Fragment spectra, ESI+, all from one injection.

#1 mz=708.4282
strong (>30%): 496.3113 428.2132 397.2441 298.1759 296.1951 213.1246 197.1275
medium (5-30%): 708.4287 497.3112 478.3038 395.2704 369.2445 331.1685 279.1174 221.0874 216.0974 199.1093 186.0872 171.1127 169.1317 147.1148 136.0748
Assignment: Ion formula probably C34H58N7O9+. RT = 116 s.
Candidates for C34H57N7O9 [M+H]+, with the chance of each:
  CC(C)C(NC(=O)C(NC(=O)C1CCCN1C(=O)C(N)C(C)O)C(C)C)C(=O)NC(C(=O)N1CCCC1C(=O)N1CCCC1C(=O)O)C(C)C: 0.40
  none of these: 0.60
Peaks:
  708.4287: C34H58N7O9+ precursor
  428.2132: C18H30N5O7+
  395.2704: C25H35N2O2+
  298.1759: C14H24N3O4+
  279.1174: C22H15+
  221.0874: C6H13N4O5+
  216.0974: C8H14N3O4+
  213.1246: C10H17N2O3+
  197.1275: C8H15N5O+•
  186.0872: C7H12N3O3+
  171.1127: C8H15N2O2+

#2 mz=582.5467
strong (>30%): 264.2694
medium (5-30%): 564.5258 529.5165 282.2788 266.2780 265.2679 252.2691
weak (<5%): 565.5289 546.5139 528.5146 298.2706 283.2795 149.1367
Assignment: A weak lead: Cer 36:1;O3, C36H71NO4, [M+H]+. RT = 441 s.
Peaks:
  528.5146: C36H66NO+
  282.2788: C18H36NO+
  264.2694: C18H34N+
  252.2691: C17H34N+

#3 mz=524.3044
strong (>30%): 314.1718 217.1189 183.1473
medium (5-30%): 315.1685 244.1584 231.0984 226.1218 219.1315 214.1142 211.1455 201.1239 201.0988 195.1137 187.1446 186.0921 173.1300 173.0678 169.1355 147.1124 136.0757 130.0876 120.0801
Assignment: Ion formula probably C25H42N5O7+. This scan alone may not settle the call. RT = 107 s.
Candidates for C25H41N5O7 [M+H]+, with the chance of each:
  CCC(C)C(NC(=O)C1CCCN1)C(=O)N1CCCC1C(=O)N1CCCC1C(=O)NC(C(=O)O)C(C)O (in silico): 0.09
  CC(C)CC(NC(=O)C1CCCN1)C(=O)N1CCCC1C(=O)N1CCCC1C(=O)NC(C(=O)O)C(C)O (in silico): 0.04
  none of these: 0.87
Peaks:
  314.1718: C14H24N3O5+
  231.0984: C9H15N2O5+
  217.1189: C9H17N2O4+
  201.1239: C9H17N2O3+
  201.0988: C7H13N4O3+
  195.1137: C10H15N2O2+
  187.1446: C9H19N2O2+
  186.0921: C12H12NO+
  173.0678: C5H9N4O3+
  147.1124: C6H15N2O2+
  136.0757: C8H10NO+
  120.0801: C8H10N+

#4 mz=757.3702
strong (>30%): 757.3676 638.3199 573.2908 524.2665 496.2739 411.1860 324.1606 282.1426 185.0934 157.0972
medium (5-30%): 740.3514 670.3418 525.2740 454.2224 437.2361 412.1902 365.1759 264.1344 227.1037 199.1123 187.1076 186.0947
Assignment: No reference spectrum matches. No formula scored well. By mass alone: 157.0972 C7H13N2O2+. RT = 106 s

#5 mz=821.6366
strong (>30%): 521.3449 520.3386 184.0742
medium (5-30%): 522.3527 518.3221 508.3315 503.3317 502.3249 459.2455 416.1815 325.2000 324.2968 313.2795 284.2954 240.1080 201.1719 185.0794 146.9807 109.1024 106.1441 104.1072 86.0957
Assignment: Probably PC 36:1;O, C44H86NO9P, as [M+NH4]+. RT = 207 s.
Peaks:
  520.3386: C26H51NO7P+
  459.2455: C18H40N2O9P+
  416.1815: C19H31NO7P+
  325.2000: C18H29O5+
  284.2954: C18H38NO+
  184.0742: C5H15NO4P+
  146.9807: C3HNO6+•
  104.1072: C5H14NO+
  86.0957: C5H12N+

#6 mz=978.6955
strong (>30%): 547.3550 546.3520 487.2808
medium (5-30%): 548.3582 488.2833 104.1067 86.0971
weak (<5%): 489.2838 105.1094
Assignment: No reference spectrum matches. No formula scored well. By mass alone: 104.1067 C5H14NO+, 86.0971 C5H12N+. RT = 265 s

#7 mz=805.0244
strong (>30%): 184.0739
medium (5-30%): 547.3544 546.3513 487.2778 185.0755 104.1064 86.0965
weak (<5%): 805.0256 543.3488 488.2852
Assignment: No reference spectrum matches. No formula scored well. By mass alone: 104.1064 C5H14NO+, 86.0965 C5H12N+. RT = 263 s

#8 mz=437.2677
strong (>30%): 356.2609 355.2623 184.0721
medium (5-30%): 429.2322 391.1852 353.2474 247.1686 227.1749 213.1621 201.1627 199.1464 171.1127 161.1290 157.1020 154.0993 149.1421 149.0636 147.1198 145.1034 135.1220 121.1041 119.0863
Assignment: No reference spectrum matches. No formula scored well. By mass alone: 157.1020 C12H13+, 119.0863 C9H11+. RT = 161 s

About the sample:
Species: Mus musculus
MS platform: impact
Study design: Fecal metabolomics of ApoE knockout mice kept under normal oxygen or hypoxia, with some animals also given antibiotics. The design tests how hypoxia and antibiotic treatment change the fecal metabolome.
Genotype: ApoE knockout
Material: feces
Project: ApoE-Knockout Mice Hypoxia Antibiotics
